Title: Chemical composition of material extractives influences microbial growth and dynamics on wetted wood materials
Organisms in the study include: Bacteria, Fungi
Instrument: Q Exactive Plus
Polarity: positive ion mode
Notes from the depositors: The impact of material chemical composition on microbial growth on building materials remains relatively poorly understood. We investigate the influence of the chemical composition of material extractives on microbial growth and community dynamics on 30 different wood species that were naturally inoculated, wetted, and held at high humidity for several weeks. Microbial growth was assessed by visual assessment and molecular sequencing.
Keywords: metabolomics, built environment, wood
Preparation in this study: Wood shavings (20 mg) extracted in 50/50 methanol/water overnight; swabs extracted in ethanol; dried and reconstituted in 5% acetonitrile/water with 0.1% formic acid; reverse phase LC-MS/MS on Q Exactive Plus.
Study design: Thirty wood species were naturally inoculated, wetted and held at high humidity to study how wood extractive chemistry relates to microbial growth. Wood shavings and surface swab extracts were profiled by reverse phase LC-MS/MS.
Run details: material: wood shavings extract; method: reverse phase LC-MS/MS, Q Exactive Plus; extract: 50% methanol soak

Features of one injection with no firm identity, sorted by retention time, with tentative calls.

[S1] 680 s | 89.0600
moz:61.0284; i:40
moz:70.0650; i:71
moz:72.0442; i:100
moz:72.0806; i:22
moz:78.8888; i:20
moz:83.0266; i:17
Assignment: Mass differences fit C2H4 to 61.0284. Fragments with one fitting formula: 61.0284 C2H5O2+.

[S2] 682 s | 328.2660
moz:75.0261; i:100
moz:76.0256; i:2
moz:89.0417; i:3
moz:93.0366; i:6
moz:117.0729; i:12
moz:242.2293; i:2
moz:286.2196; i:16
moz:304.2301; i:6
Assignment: Mass differences fit C3H6 to 286.2196. Tentative formulas, best first: C19H38NOS+ 0.38.

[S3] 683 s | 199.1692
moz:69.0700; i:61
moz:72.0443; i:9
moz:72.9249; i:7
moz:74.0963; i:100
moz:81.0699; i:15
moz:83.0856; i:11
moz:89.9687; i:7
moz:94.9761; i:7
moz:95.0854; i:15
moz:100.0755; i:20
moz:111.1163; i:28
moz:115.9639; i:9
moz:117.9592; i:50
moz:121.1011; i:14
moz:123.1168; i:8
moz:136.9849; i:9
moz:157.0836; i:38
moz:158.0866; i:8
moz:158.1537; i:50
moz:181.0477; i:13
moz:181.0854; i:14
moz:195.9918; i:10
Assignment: Likely formula C12H22O2 ([M+H]+, ion C12H23O2+). Some main peaks are unassigned, so the spectrum may be mixed.

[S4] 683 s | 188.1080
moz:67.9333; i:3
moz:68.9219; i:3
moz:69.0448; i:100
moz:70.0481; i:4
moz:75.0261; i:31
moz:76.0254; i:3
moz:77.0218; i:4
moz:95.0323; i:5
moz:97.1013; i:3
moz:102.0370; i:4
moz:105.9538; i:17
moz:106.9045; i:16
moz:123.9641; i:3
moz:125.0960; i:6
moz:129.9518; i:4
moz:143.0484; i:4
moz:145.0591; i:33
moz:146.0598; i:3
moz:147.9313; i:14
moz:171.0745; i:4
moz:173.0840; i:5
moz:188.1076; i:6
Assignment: Not annotated.

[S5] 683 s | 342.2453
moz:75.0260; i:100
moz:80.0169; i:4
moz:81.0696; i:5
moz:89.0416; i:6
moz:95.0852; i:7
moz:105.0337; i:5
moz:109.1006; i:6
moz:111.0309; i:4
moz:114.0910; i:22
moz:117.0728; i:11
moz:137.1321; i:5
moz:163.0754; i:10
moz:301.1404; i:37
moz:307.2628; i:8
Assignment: Tentative composition C19H36NO2S+. A better scan would help confirm this.
Peak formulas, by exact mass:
- 75.0260: C3H7S+
- 80.0169: CH6NOS+
- 81.0696: C6H9+
- 89.0416: C4H9S+
- 95.0852: C7H11+
- 105.0337: C7H5O+
- 109.1006: C8H13+
- 114.0910: C6H12NO+
- 117.0728: C6H13S+
- 137.1321: C10H17+
- 163.0754: C10H11O2+

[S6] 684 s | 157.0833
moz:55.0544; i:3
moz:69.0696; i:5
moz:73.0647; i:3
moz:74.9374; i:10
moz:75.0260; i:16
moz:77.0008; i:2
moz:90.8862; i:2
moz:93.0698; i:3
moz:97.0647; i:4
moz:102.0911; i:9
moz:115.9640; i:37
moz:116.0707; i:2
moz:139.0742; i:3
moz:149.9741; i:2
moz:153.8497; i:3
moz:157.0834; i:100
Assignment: Fragments with one fitting formula: 116.0707 C5H10NO2+.

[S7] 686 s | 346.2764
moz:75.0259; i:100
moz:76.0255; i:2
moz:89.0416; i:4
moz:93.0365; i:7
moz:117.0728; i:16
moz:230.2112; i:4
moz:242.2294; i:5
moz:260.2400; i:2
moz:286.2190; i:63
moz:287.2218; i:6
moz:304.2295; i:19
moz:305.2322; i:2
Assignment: Mass differences fit C3H6 to 304.2295. Tentative formulas, best first: C19H40NO2S+ 0.25.

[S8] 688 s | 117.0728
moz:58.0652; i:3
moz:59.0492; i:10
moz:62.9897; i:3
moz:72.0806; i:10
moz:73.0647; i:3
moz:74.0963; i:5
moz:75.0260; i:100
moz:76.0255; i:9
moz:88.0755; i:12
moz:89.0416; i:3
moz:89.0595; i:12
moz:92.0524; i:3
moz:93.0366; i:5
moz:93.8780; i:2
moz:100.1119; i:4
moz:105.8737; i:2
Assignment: Mass differences fit C3H6 to 75.0260.

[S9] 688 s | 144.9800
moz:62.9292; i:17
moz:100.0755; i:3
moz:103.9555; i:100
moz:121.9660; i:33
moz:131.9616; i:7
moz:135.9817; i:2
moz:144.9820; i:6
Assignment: Reads as inorganic or metal-containing ion.

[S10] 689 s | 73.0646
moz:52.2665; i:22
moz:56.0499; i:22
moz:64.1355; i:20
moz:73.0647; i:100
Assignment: Ion formula C4H9O+; adduct and structure open. Possibly formed in the source.

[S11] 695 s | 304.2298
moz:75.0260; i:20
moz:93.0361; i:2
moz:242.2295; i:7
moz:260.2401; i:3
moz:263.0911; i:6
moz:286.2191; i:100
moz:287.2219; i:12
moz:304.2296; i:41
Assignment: Mass differences fit H2O to 286.2191. Tentative formulas, best first: C16H34NO2S+ 0.31.

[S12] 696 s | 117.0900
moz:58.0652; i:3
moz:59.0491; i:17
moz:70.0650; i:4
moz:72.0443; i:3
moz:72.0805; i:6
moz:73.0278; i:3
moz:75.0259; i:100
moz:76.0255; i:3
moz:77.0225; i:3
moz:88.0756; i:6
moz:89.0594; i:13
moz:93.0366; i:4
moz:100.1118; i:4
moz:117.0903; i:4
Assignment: Tentative composition C6H13O2+. Another ion of the same compound would help confirm this. Some main peaks are unassigned, so the spectrum may be mixed.

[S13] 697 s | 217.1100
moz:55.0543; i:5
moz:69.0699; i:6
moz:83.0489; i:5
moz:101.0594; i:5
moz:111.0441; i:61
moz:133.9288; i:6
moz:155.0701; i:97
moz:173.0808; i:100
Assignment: Fragments with one fitting formula: 69.0699 C5H9+, 55.0543 C4H7+.

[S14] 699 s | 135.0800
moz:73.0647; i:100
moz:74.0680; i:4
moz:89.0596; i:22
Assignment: Ion formula C9H11O+; adduct and structure open.

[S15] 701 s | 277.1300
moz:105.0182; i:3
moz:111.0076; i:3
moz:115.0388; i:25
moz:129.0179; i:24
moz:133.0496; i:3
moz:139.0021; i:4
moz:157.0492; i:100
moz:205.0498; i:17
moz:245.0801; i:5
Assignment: Tentative formulas, best first: C13H17N4O3+ 0.84. Top candidate: [M+H]+ of C13H16N4O3. If C13H17N4O3+: fragment formulas: 157.0492 C8H5N4+, 115.0388 C5H7O3+.

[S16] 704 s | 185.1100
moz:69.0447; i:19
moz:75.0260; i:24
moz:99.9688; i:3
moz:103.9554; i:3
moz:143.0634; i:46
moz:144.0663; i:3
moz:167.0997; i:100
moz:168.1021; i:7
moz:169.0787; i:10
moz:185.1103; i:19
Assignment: Mass differences fit H2O to 167.0997, C3H6 to 143.0634. Fragments with one fitting formula: 69.0447 C3H5N2+.

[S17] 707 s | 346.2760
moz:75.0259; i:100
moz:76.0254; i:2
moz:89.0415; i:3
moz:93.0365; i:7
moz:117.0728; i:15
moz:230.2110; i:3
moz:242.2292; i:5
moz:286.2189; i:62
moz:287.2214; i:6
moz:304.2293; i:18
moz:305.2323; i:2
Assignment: Mass differences fit C3H6 to 304.2293. Tentative formulas, best first: C19H40NO2S+ 0.20.

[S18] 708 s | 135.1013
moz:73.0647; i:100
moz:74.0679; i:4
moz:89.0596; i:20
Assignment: [M+H]+ of C6H14O3, probably 2-(2-Ethoxyethoxy)ethanol, CCOCCOCCO.
Peak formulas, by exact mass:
- 73.0647: C4H9O+ (loss of C2H6O2)
- 89.0596: C4H9O2+ (loss of C2H6O)
Structure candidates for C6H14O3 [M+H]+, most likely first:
- 2-(2-Ethoxyethoxy)ethanol, CCOCCOCCO, p=0.80
- other, p=0.20

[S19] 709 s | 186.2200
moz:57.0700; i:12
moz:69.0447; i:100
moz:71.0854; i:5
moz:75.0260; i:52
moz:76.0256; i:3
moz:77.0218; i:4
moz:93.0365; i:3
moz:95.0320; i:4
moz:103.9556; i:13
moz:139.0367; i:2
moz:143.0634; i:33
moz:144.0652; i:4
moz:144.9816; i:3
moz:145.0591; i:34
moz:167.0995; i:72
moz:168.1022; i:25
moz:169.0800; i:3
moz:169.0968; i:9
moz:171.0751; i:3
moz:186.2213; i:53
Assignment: Fragments with one fitting formula: 57.0700 C4H9+.

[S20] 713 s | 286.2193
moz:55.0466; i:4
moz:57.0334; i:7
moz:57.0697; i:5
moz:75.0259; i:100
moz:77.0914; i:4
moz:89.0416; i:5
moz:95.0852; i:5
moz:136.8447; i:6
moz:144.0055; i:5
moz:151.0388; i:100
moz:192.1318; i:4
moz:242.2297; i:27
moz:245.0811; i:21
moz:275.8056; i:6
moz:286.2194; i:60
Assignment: Tentative composition C12H32NO6+. Another ion of the same compound would help confirm this.

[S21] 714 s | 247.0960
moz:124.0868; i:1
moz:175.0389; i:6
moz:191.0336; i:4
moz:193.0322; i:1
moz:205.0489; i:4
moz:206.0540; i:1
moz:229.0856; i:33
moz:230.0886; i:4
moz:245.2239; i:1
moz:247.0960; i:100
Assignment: [M+H]+ of C14H14O4; probably Marmesin, CC(C)(O)C1Cc2cc3ccc(=O)oc3cc2O1 or a near isomer.
Peak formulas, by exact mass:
- 175.0389: C10H7O3+ (loss of C4H8O)
- 191.0336: C10H7O4+ (loss of C4H8)
- 205.0489: C11H9O4+ (loss of C3H6)
- 229.0856: C14H13O3+ (loss of H2O)
- 247.0960: precursor
Structure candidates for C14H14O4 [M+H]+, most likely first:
- Marmesin, CC(C)(O)C1Cc2cc3ccc(=O)oc3cc2O1, p=0.38
- Aegelinol, CC1(C)Oc2cc3oc(=O)ccc3cc2CC1O, p=0.07
- CC1(C)Oc2ccc3oc(=O)ccc3c2CC1O, p=0.03
- other, p=0.52

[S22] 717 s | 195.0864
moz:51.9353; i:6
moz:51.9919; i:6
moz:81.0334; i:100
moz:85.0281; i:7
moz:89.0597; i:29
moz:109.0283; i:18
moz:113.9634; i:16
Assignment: Tentatively Quebrachitol, COC1C(O)C(O)C(O)C(O)C1O or a related isomer (C7H14O6, [M+H]+).
Peak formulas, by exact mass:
- 81.0334: C5H5O+
- 85.0281: C4H5O2+
- 89.0597: C4H9O2+
- 109.0283: C6H5O2+ (loss of CH10O4)
Structure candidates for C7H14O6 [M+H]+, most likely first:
- Quebrachitol, COC1C(O)C(O)C(O)C(O)C1O, p=0.66
- other, p=0.34
